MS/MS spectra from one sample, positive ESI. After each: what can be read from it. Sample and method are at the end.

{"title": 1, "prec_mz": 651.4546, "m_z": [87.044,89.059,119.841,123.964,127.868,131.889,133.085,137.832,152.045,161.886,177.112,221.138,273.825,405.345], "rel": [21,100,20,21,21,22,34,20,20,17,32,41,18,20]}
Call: No confident formula. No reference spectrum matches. The spectrum may be mixed. Elutes at 16 s. Collision energy 35.

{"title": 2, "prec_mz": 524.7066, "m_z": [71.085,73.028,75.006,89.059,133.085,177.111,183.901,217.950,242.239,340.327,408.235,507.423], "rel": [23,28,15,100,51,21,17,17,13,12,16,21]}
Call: No confident formula. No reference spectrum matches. The spectrum may be mixed. Elutes at 19 s. Collision energy 35.

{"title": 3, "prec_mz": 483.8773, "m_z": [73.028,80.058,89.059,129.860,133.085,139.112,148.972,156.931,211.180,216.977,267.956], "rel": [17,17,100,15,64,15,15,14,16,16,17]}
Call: No confident formula. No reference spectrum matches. The spectrum may be mixed. Elutes at 19 s. Collision energy 35.

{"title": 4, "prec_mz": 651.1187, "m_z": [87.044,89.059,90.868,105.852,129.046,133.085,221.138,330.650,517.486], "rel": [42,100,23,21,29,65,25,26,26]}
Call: No confident formula. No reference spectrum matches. Elutes at 20 s. Collision energy 35.

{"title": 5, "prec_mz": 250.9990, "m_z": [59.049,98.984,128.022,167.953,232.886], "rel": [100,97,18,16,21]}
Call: Best ion formula, uncertain: C6H14Cl2O4P+. Estimated probability 0.62. The spectrum may be mixed. Elutes at 20 s. Collision energy 35.
Structure candidates for C6H13Cl2O4P [M+H]+, most likely first: Bis-(1-chloro-2-propyl) phosphate, CC(CCl)OP(=O)(O)OC(C)CCl 24% | none of these 76%
Peak assignments: m/z 59.049 C3H7O+

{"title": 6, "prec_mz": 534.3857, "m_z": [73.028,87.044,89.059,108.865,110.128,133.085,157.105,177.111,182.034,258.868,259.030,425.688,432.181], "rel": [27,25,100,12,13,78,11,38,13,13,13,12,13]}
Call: No confident formula. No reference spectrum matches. The spectrum may be mixed. Elutes at 21 s. Collision energy 35.

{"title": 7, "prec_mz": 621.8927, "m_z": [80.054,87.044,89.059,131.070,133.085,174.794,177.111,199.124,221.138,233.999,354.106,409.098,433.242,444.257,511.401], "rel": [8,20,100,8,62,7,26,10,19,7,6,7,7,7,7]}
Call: No confident formula. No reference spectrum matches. The spectrum may be mixed. Elutes at 22 s. Collision energy 35.

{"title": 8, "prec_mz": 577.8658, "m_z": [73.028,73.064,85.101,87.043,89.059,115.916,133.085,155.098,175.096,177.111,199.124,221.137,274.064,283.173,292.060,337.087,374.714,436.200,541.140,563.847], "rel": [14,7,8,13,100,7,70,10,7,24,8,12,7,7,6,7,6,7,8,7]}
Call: No confident formula. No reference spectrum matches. The spectrum may be mixed. Elutes at 23 s. Collision energy 35.

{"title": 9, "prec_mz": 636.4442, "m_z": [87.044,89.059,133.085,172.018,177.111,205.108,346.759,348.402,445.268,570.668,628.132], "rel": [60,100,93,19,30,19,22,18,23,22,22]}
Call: Best ion formula, uncertain: C36H62NO8+. A better scan would help confirm this. Estimated probability 0.69. The spectrum may be mixed. Elutes at 24 s. Collision energy 35.
Peak assignments: m/z 87.044 C4H7O2+ | m/z 205.108 C12H15NO2+•

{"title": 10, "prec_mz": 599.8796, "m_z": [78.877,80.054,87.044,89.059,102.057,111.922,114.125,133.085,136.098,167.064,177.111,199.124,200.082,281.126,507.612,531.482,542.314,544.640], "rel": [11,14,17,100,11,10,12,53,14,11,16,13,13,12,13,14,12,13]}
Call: No confident formula. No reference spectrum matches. The spectrum may be mixed. Elutes at 24 s. Collision energy 35.

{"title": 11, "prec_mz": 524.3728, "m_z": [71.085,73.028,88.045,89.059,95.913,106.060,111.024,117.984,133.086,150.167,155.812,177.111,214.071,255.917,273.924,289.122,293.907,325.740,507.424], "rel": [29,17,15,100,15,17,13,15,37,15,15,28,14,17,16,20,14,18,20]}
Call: No confident formula. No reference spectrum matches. The spectrum may be mixed. Elutes at 27 s. Collision energy 35.

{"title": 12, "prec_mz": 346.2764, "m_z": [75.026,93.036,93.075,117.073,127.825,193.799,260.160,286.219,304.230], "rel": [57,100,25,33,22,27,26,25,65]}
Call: Precursor loses C3H6 to 304.230. Ranked ion formulas (unconfirmed): C19H40NO2S+, score 0.11. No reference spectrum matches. Elutes at 28 s. Collision energy 35.

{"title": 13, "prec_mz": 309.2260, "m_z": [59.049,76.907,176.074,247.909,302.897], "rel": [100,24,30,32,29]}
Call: [M+H]+ of C15H32O6; best candidate, uncertain: PPG (5), CC(O)COC(C)COC(C)COC(C)COC(C)CO. Much of the strong signal is not assigned to this ion. Elutes at 29 s. Collision energy 35.

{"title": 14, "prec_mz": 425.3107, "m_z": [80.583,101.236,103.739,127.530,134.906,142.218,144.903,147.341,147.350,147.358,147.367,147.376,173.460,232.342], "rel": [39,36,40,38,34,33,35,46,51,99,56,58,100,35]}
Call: Best ion formula, uncertain: C21H45O8+. A better scan would help confirm this. Much of the strong signal is not assigned to this ion. Elutes at 29 s. Collision energy 35.

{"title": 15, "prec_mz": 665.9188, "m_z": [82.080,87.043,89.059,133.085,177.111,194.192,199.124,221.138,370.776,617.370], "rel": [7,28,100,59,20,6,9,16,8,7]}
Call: No confident formula. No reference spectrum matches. The spectrum may be mixed. Elutes at 30 s. Collision energy 35.

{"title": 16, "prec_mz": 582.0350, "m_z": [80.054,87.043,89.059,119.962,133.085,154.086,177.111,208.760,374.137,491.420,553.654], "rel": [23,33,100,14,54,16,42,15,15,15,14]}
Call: No confident formula. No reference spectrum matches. The spectrum may be mixed. Elutes at 32 s. Collision energy 35.

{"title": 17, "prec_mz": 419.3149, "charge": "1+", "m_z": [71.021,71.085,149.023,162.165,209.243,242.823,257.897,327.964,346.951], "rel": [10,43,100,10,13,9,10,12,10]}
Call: Best ion formula, uncertain: C26H43O4+. Estimated probability 0.62. Elutes at 33 s. Collision energy 35.
Structure candidates for C26H42O4 [M+H]+, most likely first: Diisononyl phthalate, CC(C)CCCCCCOC(=O)c1ccccc1C(=O)OCCCCCCC(C)C 30% | none of these 70%
Peak assignments: m/z 71.085 C5H11+ | m/z 149.023 C8H5O3+

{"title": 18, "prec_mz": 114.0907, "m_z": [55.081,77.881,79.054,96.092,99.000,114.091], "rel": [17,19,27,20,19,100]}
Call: Best ion formula, uncertain: C6H12NO+. Elutes at 33 s. Collision energy 35.

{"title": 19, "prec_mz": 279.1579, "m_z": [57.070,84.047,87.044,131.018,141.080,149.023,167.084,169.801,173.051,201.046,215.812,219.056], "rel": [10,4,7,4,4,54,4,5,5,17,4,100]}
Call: The ion is C16H23O4+. The spectrum may be mixed. Elutes at 33 s. Collision energy 35.

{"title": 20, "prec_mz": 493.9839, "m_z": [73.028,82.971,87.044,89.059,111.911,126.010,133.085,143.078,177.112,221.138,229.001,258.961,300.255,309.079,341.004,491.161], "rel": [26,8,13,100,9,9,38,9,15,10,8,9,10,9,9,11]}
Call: No confident formula. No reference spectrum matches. The spectrum may be mixed. Elutes at 34 s. Collision energy 35.

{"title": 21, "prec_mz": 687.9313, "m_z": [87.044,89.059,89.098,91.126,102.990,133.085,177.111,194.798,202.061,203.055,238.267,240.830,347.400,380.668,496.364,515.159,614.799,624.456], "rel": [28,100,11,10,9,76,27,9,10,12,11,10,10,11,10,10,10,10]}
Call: No confident formula. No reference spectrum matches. The spectrum may be mixed. Elutes at 34 s. Collision energy 35.

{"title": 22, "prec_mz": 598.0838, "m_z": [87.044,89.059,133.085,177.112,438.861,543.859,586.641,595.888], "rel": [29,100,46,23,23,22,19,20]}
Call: Ranked ion formulas (unconfirmed): C18H25NNaO20+, score 0.10. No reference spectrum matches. The spectrum may be mixed. Elutes at 36 s. Collision energy 35.

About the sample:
Organism or sample type: Homo sapiens
Instrument: Obitrap ID-X Tribrid
Clinical group: deceased body donor
Method: HILIC, positive ESI, metabolomics
Time: 2-10 days (fresh, pre-placement)
Decomposition stage: Fresh
Material: tibial bone
Study: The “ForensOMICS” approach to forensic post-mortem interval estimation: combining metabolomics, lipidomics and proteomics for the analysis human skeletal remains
